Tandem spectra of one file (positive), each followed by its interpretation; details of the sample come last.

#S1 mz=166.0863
84.960 44
91.054 10 C7H7+ benzyl/tropylium
93.070 6 C7H9+ (piece *Cc1ccccc1)
103.054 80 C8H7+
104.061 6
110.035 9
120.081 100 C8H10N+ phenylalanine immonium
121.084 10
Which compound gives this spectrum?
[M+H]+ of C9H11NO2, probably Phenylalanine, NC(Cc1ccccc1)C(=O)O. (p = 0.88). Eluted at 0.5 min.
Structure candidates for C9H11NO2 [M+H]+, most likely first: 88% Phenylalanine, NC(Cc1ccccc1)C(=O)O; 12% something else

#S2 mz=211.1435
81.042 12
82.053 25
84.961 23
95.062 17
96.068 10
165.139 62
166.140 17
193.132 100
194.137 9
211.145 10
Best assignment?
Mass differences fit H2O to 193.132, CH2O2 to 165.139. By mass alone: 165.139 C10H17N2+. Eluted at 2.9 min.

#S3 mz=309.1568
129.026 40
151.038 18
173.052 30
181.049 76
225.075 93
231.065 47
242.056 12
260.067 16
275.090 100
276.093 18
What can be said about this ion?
Unknown. Eluted at 3.1 min.

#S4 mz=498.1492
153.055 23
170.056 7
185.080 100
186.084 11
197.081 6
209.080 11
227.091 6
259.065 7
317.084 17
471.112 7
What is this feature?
Not annotated. Eluted at 3.2 min.

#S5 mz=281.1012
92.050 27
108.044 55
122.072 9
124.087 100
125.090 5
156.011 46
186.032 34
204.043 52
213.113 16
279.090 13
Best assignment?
Tentative composition C14H17O6+. A better scan would help confirm this. Some main peaks are unassigned, so the spectrum may be mixed. Eluted at 3.2 min.

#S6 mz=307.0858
120.044 47 C7H6NO+ (piece *c1ccc(NC=O)cc1)
123.079 68
124.086 100 C6H10N3+ (piece *Nc1nc(C)cc(C)n1)
136.039 28 C7H6NO2+
148.050 41 C7H6N3O+
184.005 50
186.032 46
204.043 54
241.108 72 C13H13N4O+
307.084 78 precursor
What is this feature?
[M+H]+ of C13H14N4O3S, probably Cc1cc(C)nc(NS(=O)(=O)c2ccc(NC=O)cc2)n1. Class: Benzene and substituted derivatives. (p = 0.72). Eluted at 3.3 min.
Structure candidates for C13H14N4O3S [M+H]+, most likely first: 72% Cc1cc(C)nc(NS(=O)(=O)c2ccc(NC=O)cc2)n1; 28% something else

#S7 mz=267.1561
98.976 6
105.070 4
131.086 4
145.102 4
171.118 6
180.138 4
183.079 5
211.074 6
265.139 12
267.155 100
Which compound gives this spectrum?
Unassigned. Eluted at 3.7 min.

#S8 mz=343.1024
137.059 23 C8H9O2+
161.057 12
177.090 13 C11H13O2+
181.050 100 C9H9O4+
225.110 11
227.057 12 C10H11O6+
245.070 11
267.158 24
317.026 11
341.194 27
What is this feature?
Tentative composition C15H19O9+. A better scan would help confirm this. (p = 0.79). Eluted at 3.9 min.

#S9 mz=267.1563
119.085 1 C9H11+
131.085 1 C10H11+
173.061 1
187.076 1
189.090 1
211.075 1
249.145 14 C13H22NaO3+
250.150 2
265.142 5
267.156 100 precursor
Identity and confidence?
[M+Na]+ of C13H24O4; a weak lead is Brassylic acid, O=C(O)CCCCCCCCCCCC(=O)O or something close to it. A better scan would help confirm this. (p = 0.50). Eluted at 3.9 min.
Structure candidates for C13H24O4 [M+Na]+, most likely first: 33% Brassylic acid, O=C(O)CCCCCCCCCCCC(=O)O; 3% 7-Megastigmene-3,5,6,9-tetraol, CC(O)C=CC1(O)C(C)(C)CC(O)CC1(C)O; 64% something else

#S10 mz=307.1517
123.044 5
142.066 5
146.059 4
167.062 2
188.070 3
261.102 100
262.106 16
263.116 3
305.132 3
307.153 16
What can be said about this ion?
Tentative composition C15H24NaO5+. A better scan would help confirm this. Some main peaks are unassigned, so the spectrum may be mixed. Eluted at 4.0 min.

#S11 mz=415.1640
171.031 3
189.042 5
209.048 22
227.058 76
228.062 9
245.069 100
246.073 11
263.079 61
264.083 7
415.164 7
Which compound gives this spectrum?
Reads as metal adduct ion. A better scan would help confirm this. (p = 0.77). Eluted at 4.1 min.

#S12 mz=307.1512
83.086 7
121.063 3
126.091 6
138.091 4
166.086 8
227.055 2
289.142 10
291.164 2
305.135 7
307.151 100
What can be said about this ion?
Candidate ion formulas, none certain: C12H23N2O7+ (score 0.71, explains 68%). If right, neutral C12H22N2O7, [M+H]+. Under C12H23N2O7+: assigned ions: 289.142 C12H21N2O6+, 166.086 C9H12NO2+, 138.091 C8H12NO+, 126.091 C7H12NO+, 83.086 C6H11+. Mass differences fit H2O to 289.142. Eluted at 4.2 min.

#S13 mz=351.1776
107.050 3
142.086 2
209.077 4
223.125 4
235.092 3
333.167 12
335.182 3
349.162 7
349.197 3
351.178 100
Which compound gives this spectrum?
The ion is C17H28NaO6+. A better scan would help confirm this. Eluted at 4.3 min.

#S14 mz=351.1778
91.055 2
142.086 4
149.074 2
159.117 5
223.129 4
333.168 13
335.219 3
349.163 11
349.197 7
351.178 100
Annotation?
The ion is C17H28NaO6+. A better scan would help confirm this. Eluted at 4.3 min.

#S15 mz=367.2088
167.068 8 C7H12NaO3+
194.081 5
251.125 57 C12H20NaO4+
291.158 5
293.136 8 C14H22NaO5+
309.166 6 C15H26NaO5+
349.199 25 C18H30NaO5+
365.159 6
365.193 22
367.209 100 precursor
What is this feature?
Tentative composition C18H32NaO6+. (p = 0.51). Eluted at 4.4 min.

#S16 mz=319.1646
133.102 13 C10H13+
134.060 25 C8H8NO+
135.065 12
148.076 100 C9H10NO+
149.082 14
166.085 58
176.071 15 C10H10NO2+
194.081 53 C10H12NO3+
211.122 16 C14H15N2+
285.156 17
Best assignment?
Likely formula C17H22N2O4 ([M+H]+, ion C17H23N2O4+). A better scan would help confirm this. (p = 0.80). Eluted at 4.4 min.

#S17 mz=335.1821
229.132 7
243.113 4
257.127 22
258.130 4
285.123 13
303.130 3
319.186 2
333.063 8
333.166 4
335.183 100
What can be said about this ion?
Tentative composition C17H28NaO5+. A better scan would help confirm this. Eluted at 4.5 min.

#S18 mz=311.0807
92.050 19 C6H6N+ (piece *c1ccc(N)cc1)
108.044 36 C6H6NO+
154.061 10 C6H8N3O2+ (piece *Nc1cc(OC)nc(OC)n1)
155.068 7
156.011 38 C6H6NO2S+ (piece *S(=O)(=O)c1ccc(N)cc1)
156.076 100 C6H10N3O2+ (piece *Nc1cc(OC)nc(OC)n1)
173.058 8
218.022 9
245.102 11 C12H13N4O2+
311.081 16 precursor
Which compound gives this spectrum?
[M+H]+ of C12H14N4O4S, probably Sulfadimethoxine, COc1cc(NS(=O)(=O)c2ccc(N)cc2)nc(OC)n1. Class: Benzene and substituted derivatives. (p = 0.79). Eluted at 4.5 min.
Structure candidates for C12H14N4O4S [M+H]+, most likely first: 79% Sulfadimethoxine, COc1cc(NS(=O)(=O)c2ccc(N)cc2)nc(OC)n1; 9% sulphamoprine, COc1cc(OC)nc(NS(=O)(=O)c2ccc(N)cc2)n1; 5% Sulfadoxine, COc1ncnc(NS(=O)(=O)c2ccc(N)cc2)c1OC; 7% something else

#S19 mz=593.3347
166.086 7 C9H12NO2+
343.166 7 C19H23N2O4+
344.173 12
345.181 68 C19H25N2O4+
346.184 15
468.250 99 C26H34N3O5+
469.253 31
470.265 48 C26H36N3O5+
471.268 14
593.334 100 precursor
What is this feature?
Tentatively Urobilinogen, CCC1=C(C)C(Cc2[nH]c(Cc3[nH]c(CC4NC(=O)C(C)=C4CC)c(C)c3CCC(=O)O)c(CCC(=O)O)c2C)NC1=O (C33H44N4O6, [M+H]+). Class: Tetrapyrroles and derivatives. (p = 0.59). Eluted at 4.7 min.
Structure candidates for C33H44N4O6 [M+H]+, most likely first: 59% Urobilinogen, CCC1=C(C)C(Cc2[nH]c(Cc3[nH]c(CC4NC(=O)C(C)=C4CC)c(C)c3CCC(=O)O)c(CCC(=O)O)c2C)NC1=O; 4% CCC=C(C)C(Cc1[nH]c(C=C2N=C(CC3NC(=O)C(C)=C3CC)C(C)=C2CCC(=O)O)c(CCC(=O)O)c1C)NC=O; 4% CCC1=C(C)C(Cc2[nH]c(Cc3[nH]c(CC4NC(=O)C(CC)=C4C)c(C)c3CCC(=O)O)c(CCC(=O)O)c2C)NC1=O; 33% something else

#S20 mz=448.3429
128.070 8 C6H10NO2+
180.104 5 C10H14NO2+
209.116 5 C12H17O3+
335.146 9
391.210 6
430.332 100 C27H44NO3+
431.335 31
432.344 6
433.219 11
433.255 14
What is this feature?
Tentative composition C27H46NO4+. (p = 0.79). Eluted at 4.7 min.

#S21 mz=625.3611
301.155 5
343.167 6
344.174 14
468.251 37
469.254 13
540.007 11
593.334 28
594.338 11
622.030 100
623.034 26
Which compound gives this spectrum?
The ion is C34H49N4O7+. A better scan would help confirm this. Some main peaks are unassigned, so the spectrum may be mixed. Eluted at 4.7 min.

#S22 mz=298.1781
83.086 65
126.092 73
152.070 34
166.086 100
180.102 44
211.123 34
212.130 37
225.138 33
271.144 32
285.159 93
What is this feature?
By mass alone: 83.086 C6H11+. Eluted at 4.7 min.

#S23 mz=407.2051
233.116 10
251.125 87 C12H20NaO4+
252.129 10
257.042 6
265.142 7
293.135 14 C14H22NaO5+
389.196 16 C20H30NaO6+
405.187 28
405.224 27
407.204 100 precursor
Annotation?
Tentative composition C20H32NaO7+. (p = 0.69). Eluted at 4.8 min.

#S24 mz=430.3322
100.077 4 C5H10NO+
107.085 3 C8H11+
119.084 3
128.070 21 C6H10NO2+
140.106 3 C8H14NO+
161.131 5
165.090 3
255.208 3
273.221 4 C19H29O+
430.332 100 precursor
Which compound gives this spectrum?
Tentative composition C27H44NO3+. (p = 0.80). Eluted at 4.8 min.

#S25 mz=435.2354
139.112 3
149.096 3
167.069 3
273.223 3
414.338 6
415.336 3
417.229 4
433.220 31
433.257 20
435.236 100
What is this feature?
Tentative composition C22H36NaO7+. A better scan would help confirm this. Eluted at 4.8 min.

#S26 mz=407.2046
137.062 2
165.087 2
235.131 3 C12H20NaO3+
251.127 3
257.046 3
389.192 8 C20H30NaO6+
390.197 2
405.191 14
405.222 14
407.205 100 precursor
What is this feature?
Tentative composition C20H32NaO7+. A better scan would help confirm this. (p = 0.75). Eluted at 4.8 min.

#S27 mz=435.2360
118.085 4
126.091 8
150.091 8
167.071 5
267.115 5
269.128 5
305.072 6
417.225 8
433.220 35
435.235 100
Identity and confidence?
Tentative composition C22H36NaO7+. A better scan would help confirm this. Eluted at 4.8 min.

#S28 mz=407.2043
157.098 3
163.114 4
165.089 3 C8H14NaO2+
181.122 4 C11H17O2+
205.123 3 C13H17O2+
251.126 4
389.193 8 C20H30NaO6+
391.211 3
405.188 22
407.204 100 precursor
What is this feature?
Tentative composition C20H32NaO7+. A better scan would help confirm this. (p = 0.71). Eluted at 4.9 min.

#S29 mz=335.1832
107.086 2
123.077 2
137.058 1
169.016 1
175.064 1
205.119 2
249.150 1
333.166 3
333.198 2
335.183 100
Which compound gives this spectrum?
Tentative composition C17H28NaO5+. A better scan would help confirm this. Eluted at 4.9 min.

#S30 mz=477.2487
95.049 47 C6H7O+
227.140 23
265.155 24
321.181 30
363.194 41 C24H27O3+
381.206 50 C24H29O4+
399.217 47 C24H31O5+
475.234 61
475.266 36
477.248 100 precursor
Identity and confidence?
Likely formula C26H36O8 ([M+H]+, ion C26H37O8+). A better scan would help confirm this. (p = 0.80). Eluted at 4.9 min.

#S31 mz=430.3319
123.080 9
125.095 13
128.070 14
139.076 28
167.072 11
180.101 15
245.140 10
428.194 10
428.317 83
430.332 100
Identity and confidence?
Tentative composition C27H44NO3+. Eluted at 4.9 min.

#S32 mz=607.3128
145.048 9
180.102 84 C10H14NO2+
301.154 9
303.171 55 C17H23N2O3+
315.134 18 C17H19N2O4+
317.149 100
318.154 18
482.228 11 C26H32N3O6+
605.327 9
607.308 14 precursor
Which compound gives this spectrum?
Likely formula C33H42N4O7 ([M+H]+, ion C33H43N4O7+). Class: Tetrapyrroles and derivatives. (p = 0.82). Eluted at 4.9 min.

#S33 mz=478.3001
380.332 100 C27H42N+
381.336 32
382.342 6
398.343 32 C27H44NO+
399.347 12
400.352 2
475.233 3
475.266 4
478.298 23 precursor
What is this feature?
Tentative composition C27H44NO4S+. Class: Steroids and steroid derivatives. (p = 0.63). Eluted at 5.0 min.

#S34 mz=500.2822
183.103 2
380.332 85 C25H43NNa+
381.335 25
382.344 7
497.233 3
497.269 4
498.242 3
498.272 3
500.282 100 precursor
Which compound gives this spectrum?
Tentative composition C27H43NNaO4S+. (p = 0.64). Eluted at 5.0 min.
Structure candidates for C27H43NO4S [M+Na]+, most likely first: 12% CC1CCC2C(C)C3C(CC4C5CC=C6CC(OS(=O)(=O)O)CCC6(C)C5CCC43C)N2C1 (in silico); 88% something else

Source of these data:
Organism: Homo sapiens
MS platform: maXis
Preparation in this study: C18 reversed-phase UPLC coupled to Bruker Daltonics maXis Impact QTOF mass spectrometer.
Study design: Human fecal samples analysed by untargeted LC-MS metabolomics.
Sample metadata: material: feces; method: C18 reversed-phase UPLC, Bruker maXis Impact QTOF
Dataset: ONR - Human- QTOF
